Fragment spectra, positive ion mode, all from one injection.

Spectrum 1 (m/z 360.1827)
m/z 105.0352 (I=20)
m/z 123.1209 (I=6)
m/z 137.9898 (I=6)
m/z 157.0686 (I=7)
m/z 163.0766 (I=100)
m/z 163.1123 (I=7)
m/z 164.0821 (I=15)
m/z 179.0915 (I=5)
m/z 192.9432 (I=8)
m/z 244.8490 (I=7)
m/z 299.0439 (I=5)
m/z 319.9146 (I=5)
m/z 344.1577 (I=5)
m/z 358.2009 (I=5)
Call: Best ion formula, uncertain: C20H26NO5+. This scan alone may not settle the call. RT 8.4 min.

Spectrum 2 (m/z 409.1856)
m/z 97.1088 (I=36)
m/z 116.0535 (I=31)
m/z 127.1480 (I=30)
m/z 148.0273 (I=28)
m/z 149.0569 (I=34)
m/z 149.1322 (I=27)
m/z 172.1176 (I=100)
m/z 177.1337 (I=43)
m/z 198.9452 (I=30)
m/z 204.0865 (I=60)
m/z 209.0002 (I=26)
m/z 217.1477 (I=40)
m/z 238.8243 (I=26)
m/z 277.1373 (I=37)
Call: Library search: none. No formula scored well. Low-mass fragments fit 172.1176 C6H14N5O+, 149.1322 C11H17+, 127.1480 C9H19+. RT 8.5 min.

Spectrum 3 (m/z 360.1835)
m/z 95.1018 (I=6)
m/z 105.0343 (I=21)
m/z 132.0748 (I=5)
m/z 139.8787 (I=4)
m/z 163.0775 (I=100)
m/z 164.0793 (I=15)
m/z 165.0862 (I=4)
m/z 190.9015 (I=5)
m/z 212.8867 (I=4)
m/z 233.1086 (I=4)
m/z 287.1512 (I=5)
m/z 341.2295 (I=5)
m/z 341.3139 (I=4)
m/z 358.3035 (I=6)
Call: Best ion formula, uncertain: C20H26NO5+. This scan alone may not settle the call. Much of the strong signal is not assigned to this ion. RT 9.5 min.

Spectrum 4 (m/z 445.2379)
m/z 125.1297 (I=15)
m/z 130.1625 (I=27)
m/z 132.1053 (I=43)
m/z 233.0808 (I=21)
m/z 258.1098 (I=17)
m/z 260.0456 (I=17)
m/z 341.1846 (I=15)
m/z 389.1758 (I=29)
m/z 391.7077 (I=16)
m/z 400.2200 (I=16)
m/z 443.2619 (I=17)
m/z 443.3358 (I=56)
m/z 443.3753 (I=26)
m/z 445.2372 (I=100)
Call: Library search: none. No formula scored well. RT 9.7 min.

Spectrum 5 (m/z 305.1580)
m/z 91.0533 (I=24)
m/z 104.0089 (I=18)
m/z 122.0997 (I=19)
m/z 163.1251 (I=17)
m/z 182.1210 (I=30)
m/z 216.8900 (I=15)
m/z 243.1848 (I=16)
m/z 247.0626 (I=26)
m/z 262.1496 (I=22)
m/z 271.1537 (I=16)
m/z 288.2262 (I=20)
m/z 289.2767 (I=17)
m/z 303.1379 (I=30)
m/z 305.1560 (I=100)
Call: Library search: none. No formula scored well. Losses from the precursor: HNCO to 262.1496. Low-mass fragments fit 91.0533 C7H7+. Commonly read as 91.0533 (benzyl or tropylium), though other structures fit. RT 9.9 min.

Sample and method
Source: Homo sapiens
Mass spectrometer: maXis
Preparation in this study: Swab samples analyzed by LC-MS on a C18 column in positive mode, maXis instrument.
Sample metadata: material: surfboard swab; method: C18 column, positive mode, maXis
Project: Surferbiome London
Accession: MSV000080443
